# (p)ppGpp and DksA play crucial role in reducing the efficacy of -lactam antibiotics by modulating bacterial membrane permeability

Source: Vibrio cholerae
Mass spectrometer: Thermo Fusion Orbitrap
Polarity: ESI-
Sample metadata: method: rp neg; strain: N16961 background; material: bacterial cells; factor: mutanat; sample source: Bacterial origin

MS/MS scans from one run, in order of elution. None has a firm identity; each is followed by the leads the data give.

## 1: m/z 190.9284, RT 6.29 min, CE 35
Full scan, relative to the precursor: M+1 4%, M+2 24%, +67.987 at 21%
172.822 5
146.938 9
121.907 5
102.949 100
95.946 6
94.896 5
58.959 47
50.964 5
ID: Reads as inorganic or metal-containing ion.

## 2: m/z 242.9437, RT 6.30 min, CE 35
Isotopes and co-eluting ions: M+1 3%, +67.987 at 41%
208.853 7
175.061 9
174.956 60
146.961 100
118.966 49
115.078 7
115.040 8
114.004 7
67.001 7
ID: Reads as inorganic or metal-containing ion. This scan alone may not settle the call.

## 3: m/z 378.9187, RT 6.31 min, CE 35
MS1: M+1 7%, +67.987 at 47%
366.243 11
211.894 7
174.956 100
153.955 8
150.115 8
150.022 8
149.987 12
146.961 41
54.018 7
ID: Reads as inorganic or metal-containing ion.

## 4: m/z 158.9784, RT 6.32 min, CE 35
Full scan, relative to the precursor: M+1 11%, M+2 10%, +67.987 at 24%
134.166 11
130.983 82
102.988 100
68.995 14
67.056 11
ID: Precursor loses CO to 130.983.

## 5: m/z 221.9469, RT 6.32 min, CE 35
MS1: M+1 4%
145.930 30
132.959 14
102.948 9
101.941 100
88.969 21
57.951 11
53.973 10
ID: Reads as inorganic or metal-containing ion.

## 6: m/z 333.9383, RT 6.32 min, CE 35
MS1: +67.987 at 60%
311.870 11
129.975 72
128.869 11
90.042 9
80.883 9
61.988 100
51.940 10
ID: Reads as inorganic or metal-containing ion.

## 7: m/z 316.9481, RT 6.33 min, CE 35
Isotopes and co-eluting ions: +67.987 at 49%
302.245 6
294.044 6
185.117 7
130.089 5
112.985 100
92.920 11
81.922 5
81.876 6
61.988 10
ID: Reads as inorganic or metal-containing ion.

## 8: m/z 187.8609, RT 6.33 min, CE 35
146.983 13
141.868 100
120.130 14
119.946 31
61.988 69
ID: Reads as inorganic or metal-containing ion.

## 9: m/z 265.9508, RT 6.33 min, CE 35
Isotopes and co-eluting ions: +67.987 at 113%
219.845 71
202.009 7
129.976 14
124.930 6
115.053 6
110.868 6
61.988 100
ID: Reads as salt cluster ion (C3H3NO9Na3-).

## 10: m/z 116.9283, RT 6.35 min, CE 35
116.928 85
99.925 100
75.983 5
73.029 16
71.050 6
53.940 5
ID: Reads as inorganic or metal-containing ion.

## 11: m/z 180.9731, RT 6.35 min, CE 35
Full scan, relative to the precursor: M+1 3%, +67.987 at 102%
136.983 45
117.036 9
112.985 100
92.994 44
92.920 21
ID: [M-H+HCOONa]- of C2HF3O2, probably Trifluoroacetic acid, O=C(O)C(F)(F)F. Another ion of the same compound would help confirm this.
Peak assignments: 112.985: C2F3O2- (loss of CHNaO2) | 136.983: C2HF3NaO2- (loss of CO2)

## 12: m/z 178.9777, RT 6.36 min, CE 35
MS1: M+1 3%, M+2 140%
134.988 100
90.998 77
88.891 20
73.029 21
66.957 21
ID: Reads as inorganic or metal-containing ion. This scan alone may not settle the call.

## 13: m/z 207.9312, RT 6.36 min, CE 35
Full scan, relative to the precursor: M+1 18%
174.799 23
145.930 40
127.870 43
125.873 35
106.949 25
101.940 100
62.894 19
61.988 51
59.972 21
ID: Reads as inorganic or metal-containing ion.

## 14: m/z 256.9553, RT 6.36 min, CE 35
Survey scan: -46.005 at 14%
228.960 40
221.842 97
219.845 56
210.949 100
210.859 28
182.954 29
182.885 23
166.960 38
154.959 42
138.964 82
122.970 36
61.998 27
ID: Reads as inorganic or metal-containing ion.

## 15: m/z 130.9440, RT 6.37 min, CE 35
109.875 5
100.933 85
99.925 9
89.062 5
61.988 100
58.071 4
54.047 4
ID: Reads as inorganic or metal-containing ion. The spectrum may be mixed.

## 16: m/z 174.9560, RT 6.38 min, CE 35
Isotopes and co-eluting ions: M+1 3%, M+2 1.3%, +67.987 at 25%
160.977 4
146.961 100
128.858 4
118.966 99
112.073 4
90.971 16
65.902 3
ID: Reads as calcium adduct ion (CaC3H3O6-).

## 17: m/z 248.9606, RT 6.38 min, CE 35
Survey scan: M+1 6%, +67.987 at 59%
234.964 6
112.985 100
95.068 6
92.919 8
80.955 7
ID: Reads as inorganic or metal-containing ion.

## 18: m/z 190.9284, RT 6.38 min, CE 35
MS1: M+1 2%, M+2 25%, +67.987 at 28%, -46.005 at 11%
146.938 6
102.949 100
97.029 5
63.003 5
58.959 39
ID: Reads as inorganic or metal-containing ion. This scan alone may not settle the call.

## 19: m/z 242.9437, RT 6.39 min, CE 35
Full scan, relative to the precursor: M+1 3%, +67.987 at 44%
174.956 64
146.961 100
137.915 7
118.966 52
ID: Reads as inorganic or metal-containing ion. This scan alone may not settle the call.
